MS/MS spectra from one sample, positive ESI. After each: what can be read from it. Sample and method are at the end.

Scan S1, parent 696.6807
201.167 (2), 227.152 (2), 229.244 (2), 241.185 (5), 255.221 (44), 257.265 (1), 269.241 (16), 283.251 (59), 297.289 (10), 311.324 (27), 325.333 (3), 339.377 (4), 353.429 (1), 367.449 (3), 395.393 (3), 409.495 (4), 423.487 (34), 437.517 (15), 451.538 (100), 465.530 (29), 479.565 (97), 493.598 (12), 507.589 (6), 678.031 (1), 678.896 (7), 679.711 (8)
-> Best ion formula, uncertain: C44H90NO4+. This scan alone may not settle the call. It comes off at 4272 s.

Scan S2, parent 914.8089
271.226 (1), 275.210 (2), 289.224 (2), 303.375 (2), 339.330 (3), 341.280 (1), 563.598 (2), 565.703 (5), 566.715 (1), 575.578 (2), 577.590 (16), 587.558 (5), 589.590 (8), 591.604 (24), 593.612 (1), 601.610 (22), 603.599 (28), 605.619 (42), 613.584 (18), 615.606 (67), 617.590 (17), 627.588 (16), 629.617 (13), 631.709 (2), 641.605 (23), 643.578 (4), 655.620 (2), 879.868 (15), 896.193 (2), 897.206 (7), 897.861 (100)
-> Best ion formula, uncertain: C58H108NO6+. It comes off at 4274 s.

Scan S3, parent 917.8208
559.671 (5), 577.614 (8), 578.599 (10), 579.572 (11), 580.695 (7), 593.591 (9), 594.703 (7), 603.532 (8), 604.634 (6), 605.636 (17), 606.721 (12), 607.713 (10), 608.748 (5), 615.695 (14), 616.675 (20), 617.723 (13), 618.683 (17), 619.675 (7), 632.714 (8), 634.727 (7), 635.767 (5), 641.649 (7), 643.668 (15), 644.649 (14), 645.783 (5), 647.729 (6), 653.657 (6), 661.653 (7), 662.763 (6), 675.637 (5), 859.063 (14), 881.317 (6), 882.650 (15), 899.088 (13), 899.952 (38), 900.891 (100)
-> Best ion formula, uncertain: C57H109N2O6+. This scan alone may not settle the call. It comes off at 4276 s.

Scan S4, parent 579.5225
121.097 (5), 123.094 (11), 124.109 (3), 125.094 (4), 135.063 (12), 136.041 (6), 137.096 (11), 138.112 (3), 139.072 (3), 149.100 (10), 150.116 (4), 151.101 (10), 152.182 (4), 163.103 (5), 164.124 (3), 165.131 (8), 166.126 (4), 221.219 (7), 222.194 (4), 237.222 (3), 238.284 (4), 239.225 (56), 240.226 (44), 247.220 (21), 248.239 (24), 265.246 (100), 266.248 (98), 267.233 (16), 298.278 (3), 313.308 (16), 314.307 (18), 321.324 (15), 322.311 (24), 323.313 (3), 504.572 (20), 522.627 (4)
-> Small ions: 137.096 C9H13O+, 121.097 C4H13N2O2+. It comes off at 4278 s.

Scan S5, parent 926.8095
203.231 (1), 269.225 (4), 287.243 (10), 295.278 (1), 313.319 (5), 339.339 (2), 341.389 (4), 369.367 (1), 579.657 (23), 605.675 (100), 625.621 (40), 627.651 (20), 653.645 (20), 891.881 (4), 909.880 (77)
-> Best ion formula, uncertain: C59H108NO6+. This scan alone may not settle the call. It comes off at 4280 s.

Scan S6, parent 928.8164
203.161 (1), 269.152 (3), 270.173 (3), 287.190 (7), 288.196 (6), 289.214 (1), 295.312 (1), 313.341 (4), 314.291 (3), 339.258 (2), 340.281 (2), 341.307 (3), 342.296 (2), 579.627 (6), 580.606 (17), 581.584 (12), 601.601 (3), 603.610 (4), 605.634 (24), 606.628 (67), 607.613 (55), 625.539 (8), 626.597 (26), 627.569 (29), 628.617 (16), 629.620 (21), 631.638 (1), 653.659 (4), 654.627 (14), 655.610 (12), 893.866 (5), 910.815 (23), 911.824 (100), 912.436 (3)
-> Best ion formula, uncertain: C59H108NO6+. The selected precursor is its M+2 isotope peak. It comes off at 4280 s.

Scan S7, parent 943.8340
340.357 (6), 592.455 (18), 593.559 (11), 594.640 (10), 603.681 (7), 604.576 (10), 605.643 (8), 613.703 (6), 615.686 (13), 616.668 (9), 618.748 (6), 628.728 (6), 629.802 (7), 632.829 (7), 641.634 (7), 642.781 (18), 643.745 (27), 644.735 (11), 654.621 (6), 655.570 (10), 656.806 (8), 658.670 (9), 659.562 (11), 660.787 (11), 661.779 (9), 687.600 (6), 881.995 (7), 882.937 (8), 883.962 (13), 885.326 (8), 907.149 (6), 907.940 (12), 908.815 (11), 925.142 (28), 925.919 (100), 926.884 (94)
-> Best ion formula, uncertain: C59H111N2O6+. Another ion of the same compound would help confirm this. It comes off at 4283 s.

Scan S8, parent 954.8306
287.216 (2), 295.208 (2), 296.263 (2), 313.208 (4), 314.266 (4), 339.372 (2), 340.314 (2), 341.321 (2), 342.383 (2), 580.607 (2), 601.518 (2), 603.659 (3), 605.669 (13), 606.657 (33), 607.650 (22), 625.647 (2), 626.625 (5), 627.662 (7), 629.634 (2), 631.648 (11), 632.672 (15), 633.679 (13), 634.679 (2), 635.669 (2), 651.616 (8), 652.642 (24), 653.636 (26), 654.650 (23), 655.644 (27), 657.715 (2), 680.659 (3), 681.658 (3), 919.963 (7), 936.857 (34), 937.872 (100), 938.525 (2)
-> Ion formula C61H110NO6+; adduct and structure open. The selected precursor is its M+2 isotope peak. It comes off at 4288 s.

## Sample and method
Source: Homo sapiens
Instrument: LTQ Orbitrap Velos
Method: lipidomics, positive mode
Time: 12 hours
Material: Calu-3 2B4 cells
Treatment: MERS-CoV delta35 mutant infection
Dataset: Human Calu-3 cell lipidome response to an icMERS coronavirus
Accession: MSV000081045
